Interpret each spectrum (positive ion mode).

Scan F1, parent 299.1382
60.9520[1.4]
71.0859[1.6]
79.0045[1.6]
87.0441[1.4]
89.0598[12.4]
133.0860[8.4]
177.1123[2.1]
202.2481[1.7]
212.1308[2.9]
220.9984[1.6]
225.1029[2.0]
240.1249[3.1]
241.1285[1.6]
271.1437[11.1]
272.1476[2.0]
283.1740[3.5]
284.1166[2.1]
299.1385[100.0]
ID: Ion formula probably C17H19N2O3+. Confidence 0.82. Elutes at 6.0 min.
Peaks: 299.1385 = precursor; 284.1166 = C16H16N2O3+•; 271.1437 = C16H19N2O2+ (CO lost); 240.1249 = C15H16N2O+•; 225.1029 = C14H13N2O+ (C3H6O2 lost); 212.1308 = C14H16N2+•; 87.0441 = C4H7O2+; 79.0045 = C4HNO+•; 71.0859 = C5H11+

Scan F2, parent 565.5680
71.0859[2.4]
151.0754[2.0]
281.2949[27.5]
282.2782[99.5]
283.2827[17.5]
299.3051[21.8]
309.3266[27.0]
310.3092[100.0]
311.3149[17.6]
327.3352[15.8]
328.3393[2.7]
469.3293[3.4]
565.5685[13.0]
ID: [M+H]+ of C36H72N2O2; probably N-[2-(hexadecanoylamino)ethyl]octadecanamide, CCCCCCCCCCCCCCCCCC(=O)NCCNC(=O)CCCCCCCCCCCCCCC or a near isomer. Likely class: Fatty Acyls. Confidence 0.73. Elutes at 6.0 min.
Structure candidates for C36H72N2O2 [M+H]+, most likely first: N-[2-(hexadecanoylamino)ethyl]octadecanamide, CCCCCCCCCCCCCCCCCC(=O)NCCNC(=O)CCCCCCCCCCCCCCC, p=0.73; none of these, p=0.27
Peaks: 565.5685 = precursor; 310.3092 = C20H40NO+; 309.3266 = C20H41N2+; 299.3051 = C18H39N2O+; 282.2782 = C18H36NO+; 281.2949 = C18H37N2+

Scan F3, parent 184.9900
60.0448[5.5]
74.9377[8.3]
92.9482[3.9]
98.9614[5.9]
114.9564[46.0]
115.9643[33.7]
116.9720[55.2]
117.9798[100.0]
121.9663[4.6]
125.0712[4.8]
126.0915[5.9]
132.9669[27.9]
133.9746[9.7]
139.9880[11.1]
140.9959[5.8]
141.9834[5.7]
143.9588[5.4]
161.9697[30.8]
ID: Likely inorganic or metal-containing ion. Confidence 0.80. Elutes at 6.1 min.

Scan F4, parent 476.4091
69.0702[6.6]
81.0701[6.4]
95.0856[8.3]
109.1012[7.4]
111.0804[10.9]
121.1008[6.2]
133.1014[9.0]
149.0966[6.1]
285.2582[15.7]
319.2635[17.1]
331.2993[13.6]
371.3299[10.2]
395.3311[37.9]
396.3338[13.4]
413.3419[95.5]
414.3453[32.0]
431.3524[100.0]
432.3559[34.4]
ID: Ion formula probably C30H54NO3+. Confidence 0.88. Elutes at 6.0 min.
Peaks: 431.3524 = C28H47O3+ (C2H7N lost); 413.3419 = C28H45O2+ (C2H9NO lost); 395.3311 = C28H43O+ (C2H11NO2 lost); 371.3299 = C26H43O+; 331.2993 = C23H39O+; 319.2635 = C21H35O2+; 285.2582 = C21H33+; 149.0966 = C10H13O+; 133.1014 = C10H13+; 121.1008 = C9H13+; 111.0804 = C7H11O+; 109.1012 = C8H13+; 95.0856 = C7H11+; 81.0701 = C6H9+; 69.0702 = C5H9+

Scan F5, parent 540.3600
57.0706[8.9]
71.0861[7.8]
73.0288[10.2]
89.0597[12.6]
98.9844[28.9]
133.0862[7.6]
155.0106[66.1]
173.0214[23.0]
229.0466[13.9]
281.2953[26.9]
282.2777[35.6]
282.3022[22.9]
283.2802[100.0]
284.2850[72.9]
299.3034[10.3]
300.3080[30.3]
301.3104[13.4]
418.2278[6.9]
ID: Low-mass fragments fit 89.0597 C4H9O2+, 73.0288 C3H5O2+, 71.0861 C5H11+, 57.0706 C4H9+. No confident formula. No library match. Elutes at 6.1 min.

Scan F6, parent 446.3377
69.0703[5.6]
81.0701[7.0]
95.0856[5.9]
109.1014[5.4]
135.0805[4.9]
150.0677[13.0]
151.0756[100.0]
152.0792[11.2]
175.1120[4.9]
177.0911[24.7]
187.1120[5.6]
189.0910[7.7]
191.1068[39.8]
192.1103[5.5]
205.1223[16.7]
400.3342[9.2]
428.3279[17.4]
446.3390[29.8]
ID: Mass differences fit H2O to 428.3279. Tentative formulas, best first: C26H44N3O3+ (88% of fragment height); C24H49NO4P+ (88% of fragment height). If right, neutral C26H43N3O3, [M+H]+. If C26H44N3O3+: main product ions: 428.3279 C26H42N3O2+, 400.3342 C25H42N3O+, 205.1223 C13H17O2+, 191.1068 C12H15O2+, 189.0910 C12H13O2+, 187.1120 C13H15O+, 177.0911 C11H13O2+, 175.1120 C12H15O+, 151.0756 C9H11O2+, 135.0805 C9H11O+, 109.1014 C8H13+, 95.0856 C7H11+, 81.0701 C6H9+, 69.0703 C5H9+. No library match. Elutes at 6.0 min.

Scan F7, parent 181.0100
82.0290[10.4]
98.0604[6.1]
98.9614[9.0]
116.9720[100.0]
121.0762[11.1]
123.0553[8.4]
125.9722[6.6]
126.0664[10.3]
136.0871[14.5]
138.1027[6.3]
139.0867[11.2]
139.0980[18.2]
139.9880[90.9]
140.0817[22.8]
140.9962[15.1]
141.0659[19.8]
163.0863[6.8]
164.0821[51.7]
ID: No confident formula. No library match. Elutes at 6.1 min.

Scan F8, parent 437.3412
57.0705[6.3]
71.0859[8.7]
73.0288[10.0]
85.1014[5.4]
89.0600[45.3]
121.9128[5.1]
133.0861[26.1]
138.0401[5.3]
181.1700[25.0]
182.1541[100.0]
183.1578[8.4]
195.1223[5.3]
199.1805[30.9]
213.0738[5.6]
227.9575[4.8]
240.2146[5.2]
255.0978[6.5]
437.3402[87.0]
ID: Ion formula probably C28H46NaO2+. Another ion of the same compound would help confirm this. Much of the strong signal is not assigned to this ion. Elutes at 6.0 min.

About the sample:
Source: Rattus norvegicus
Acquired on: Q Exactive
Study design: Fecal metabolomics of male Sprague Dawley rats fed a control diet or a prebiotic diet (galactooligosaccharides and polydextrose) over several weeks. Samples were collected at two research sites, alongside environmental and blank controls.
Sample: material: feces
Project: ONR RatStudy
MassIVE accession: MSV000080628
